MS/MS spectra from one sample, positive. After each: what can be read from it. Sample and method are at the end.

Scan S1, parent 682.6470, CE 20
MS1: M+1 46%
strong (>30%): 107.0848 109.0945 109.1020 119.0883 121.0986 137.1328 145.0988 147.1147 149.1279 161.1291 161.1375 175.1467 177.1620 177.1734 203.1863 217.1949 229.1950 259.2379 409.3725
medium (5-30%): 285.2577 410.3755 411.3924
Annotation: Ion formula probably C46H84NO2+. Observed at 491 s.

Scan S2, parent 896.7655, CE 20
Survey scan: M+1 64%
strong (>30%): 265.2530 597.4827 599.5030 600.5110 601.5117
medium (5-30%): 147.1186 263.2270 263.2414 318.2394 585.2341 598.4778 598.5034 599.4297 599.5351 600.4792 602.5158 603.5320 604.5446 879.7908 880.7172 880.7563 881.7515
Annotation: Composition C57H102NO6+; not identified further. Likely class: Glycerolipids. This scan alone may not settle the call. (p = 0.97). Observed at 483 s.
Peak assignments: 603.5320 C39H71O4+ | 602.5158 C38H68NO4+ | 599.5351 C40H71O3+ | 599.5030 C39H67O4+ | 599.4297 C37H59O6+ | 598.5034 C35H68NO6+ | 598.4778 C38H64NO4+ | 597.4827 C39H65O4+ | 265.2530 C18H33O+ | 147.1186 C11H15+

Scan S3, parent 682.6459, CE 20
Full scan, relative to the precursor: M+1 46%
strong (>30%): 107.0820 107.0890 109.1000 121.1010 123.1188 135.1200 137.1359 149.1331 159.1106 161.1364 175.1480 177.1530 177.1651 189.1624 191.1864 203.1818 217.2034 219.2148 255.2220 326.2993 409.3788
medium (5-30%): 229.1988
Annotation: Ion formula probably C46H84NO2+. Some main peaks are unassigned, so the spectrum may be mixed. Observed at 490 s.

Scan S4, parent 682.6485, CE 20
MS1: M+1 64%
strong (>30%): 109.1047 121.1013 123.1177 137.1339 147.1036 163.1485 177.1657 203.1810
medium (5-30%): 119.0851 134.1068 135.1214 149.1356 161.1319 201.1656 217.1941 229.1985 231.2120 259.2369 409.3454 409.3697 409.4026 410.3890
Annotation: Ion formula probably C46H84NO2+. (p = 0.58). Observed at 492 s.
Peak assignments: 409.4026 C27H53O2+ | 231.2120 C17H27+ | 217.1941 C16H25+ | 203.1810 C15H23+ | 201.1656 C15H21+ | 177.1657 C13H21+ | 163.1485 C12H19+ | 161.1319 C12H17+ | 137.1339 C10H17+ | 123.1177 C9H15+ | 121.1013 C9H13+ | 119.0851 C9H11+

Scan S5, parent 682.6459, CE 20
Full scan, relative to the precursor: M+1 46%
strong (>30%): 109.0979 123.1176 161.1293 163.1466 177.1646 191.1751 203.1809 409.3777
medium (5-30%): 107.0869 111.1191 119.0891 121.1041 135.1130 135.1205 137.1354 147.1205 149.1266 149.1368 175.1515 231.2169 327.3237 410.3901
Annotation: Ion formula probably C46H84NO2+. Some main peaks are unassigned, so the spectrum may be mixed. Observed at 490 s.

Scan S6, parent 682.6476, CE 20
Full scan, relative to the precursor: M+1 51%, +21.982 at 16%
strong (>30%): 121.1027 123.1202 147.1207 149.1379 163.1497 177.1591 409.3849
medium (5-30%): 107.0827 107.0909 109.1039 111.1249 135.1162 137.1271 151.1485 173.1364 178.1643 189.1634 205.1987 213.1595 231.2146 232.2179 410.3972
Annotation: Likely formula C46H80O2 ([M+NH4]+, ion C46H84NO2+). Some main peaks are unassigned, so the spectrum may be mixed. Observed at 489 s.

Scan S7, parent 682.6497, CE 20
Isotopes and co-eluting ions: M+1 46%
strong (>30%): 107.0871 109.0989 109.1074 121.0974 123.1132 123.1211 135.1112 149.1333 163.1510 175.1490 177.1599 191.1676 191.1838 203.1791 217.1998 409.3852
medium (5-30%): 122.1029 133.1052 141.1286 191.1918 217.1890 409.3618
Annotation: Composition C46H84NO2+; not identified further. Some main peaks are unassigned, so the spectrum may be mixed. Observed at 493 s.

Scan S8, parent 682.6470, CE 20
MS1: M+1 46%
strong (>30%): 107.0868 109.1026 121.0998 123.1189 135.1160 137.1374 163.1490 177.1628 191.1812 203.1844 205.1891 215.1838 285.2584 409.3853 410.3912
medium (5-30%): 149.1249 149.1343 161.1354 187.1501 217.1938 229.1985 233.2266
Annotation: Ion formula probably C46H84NO2+. (p = 0.59). Observed at 491 s.
Ranked candidates for C46H80O2 [M+NH4]+: 0.32 Lupeol palmitate, C=C(C)C1CCC2(C)CCC3(C)C(CCC4C5(C)CCC(OC(=O)CCCCCCCCCCCCCCC)C(C)(C)C5CCC43C)C12 | 0.68 other
Peak assignments: 409.3853 C30H49+ | 285.2584 C21H33+ | 233.2266 C17H29+ | 217.1938 C16H25+ | 191.1812 C14H23+ | 187.1501 C14H19+ | 177.1628 C13H21+ | 163.1490 C12H19+ | 135.1160 C10H15+ | 121.0998 C9H13+ | 109.1026 C8H13+ | 107.0868 C8H11+

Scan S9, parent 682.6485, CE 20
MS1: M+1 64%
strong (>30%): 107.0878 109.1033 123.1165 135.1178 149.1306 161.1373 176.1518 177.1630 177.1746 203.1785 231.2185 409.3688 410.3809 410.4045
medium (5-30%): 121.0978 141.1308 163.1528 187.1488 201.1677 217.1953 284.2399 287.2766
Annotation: Ion formula probably C46H84NO2+. (p = 0.61). Observed at 492 s.
Peak assignments: 410.3809 C29H48N+ | 287.2766 C21H35+ | 284.2399 C20H30N+ | 217.1953 C16H25+ | 203.1785 C15H23+ | 187.1488 C14H19+ | 177.1630 C13H21+ | 135.1178 C10H15+ | 123.1165 C9H15+

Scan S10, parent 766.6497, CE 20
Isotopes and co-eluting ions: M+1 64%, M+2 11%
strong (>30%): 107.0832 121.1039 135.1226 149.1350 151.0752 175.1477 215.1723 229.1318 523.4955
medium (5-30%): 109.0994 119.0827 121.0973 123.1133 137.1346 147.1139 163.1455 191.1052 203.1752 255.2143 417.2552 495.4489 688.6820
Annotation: Ion formula probably C53H84NO2+. This scan alone may not settle the call. Some main peaks are unassigned, so the spectrum may be mixed. Observed at 477 s.

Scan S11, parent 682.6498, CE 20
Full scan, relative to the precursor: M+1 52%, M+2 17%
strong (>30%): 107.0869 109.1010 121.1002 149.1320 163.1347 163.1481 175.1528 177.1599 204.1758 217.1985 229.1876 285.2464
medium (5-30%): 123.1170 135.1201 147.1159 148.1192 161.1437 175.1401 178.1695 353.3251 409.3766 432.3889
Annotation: Ion formula probably C46H84NO2+. (p = 0.83). Observed at 491 s.
Peak assignments: 204.1758 C14H22N+ | 163.1481 C12H19+ | 149.1320 C11H17+ | 147.1159 C11H15+ | 123.1170 C9H15+ | 121.1002 C9H13+ | 109.1010 C8H13+ | 107.0869 C8H11+

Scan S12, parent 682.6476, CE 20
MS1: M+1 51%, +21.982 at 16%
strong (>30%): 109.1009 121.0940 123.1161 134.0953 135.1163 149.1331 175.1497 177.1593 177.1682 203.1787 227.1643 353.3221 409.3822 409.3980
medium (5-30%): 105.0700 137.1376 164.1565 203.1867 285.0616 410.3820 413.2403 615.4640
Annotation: Ion formula probably C46H84NO2+. (p = 0.83). Observed at 489 s.
Peak assignments: 410.3820 C29H48N+ | 409.3822 C30H49+ | 353.3221 C26H41+ | 203.1787 C15H23+ | 175.1497 C13H19+ | 149.1331 C11H17+ | 135.1163 C10H15+ | 123.1161 C9H15+ | 109.1009 C8H13+ | 105.0700 C8H9+

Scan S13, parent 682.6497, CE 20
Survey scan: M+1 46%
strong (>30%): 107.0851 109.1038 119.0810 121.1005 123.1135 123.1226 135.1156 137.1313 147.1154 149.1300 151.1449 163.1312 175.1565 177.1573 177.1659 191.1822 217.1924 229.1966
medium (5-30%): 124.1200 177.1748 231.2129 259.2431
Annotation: Ion formula probably C46H84NO2+. Some main peaks are unassigned, so the spectrum may be mixed. Observed at 493 s.

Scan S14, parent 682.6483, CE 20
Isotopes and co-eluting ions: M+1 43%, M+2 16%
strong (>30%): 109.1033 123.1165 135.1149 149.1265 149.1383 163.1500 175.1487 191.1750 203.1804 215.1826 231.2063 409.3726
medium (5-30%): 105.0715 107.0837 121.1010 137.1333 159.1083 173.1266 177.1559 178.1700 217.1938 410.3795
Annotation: Composition C46H84NO2+; not identified further. (p = 0.93). Observed at 492 s.
Peak assignments: 410.3795 C29H48N+ | 217.1938 C16H25+ | 203.1804 C15H23+ | 175.1487 C13H19+ | 163.1500 C12H19+ | 137.1333 C10H17+ | 123.1165 C9H15+ | 121.1010 C9H13+ | 107.0837 C8H11+ | 105.0715 C8H9+

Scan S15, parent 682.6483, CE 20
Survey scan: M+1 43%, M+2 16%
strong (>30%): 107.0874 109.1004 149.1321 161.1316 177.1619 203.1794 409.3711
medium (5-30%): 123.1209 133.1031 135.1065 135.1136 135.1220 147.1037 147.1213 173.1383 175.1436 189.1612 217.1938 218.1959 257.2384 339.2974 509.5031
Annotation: Ion formula probably C46H84NO2+. (p = 0.59). Observed at 492 s.
Peak assignments: 509.5031 C37H65+ | 217.1938 C16H25+ | 203.1794 C15H23+ | 177.1619 C13H21+ | 161.1316 C12H17+ | 149.1321 C11H17+ | 109.1004 C8H13+

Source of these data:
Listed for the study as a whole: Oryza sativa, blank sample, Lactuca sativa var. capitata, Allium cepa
Acquired on: Waters Xevo G2 Q-Tof
Sample: tissue: pericarp; organism: Benincasa hispida
Study: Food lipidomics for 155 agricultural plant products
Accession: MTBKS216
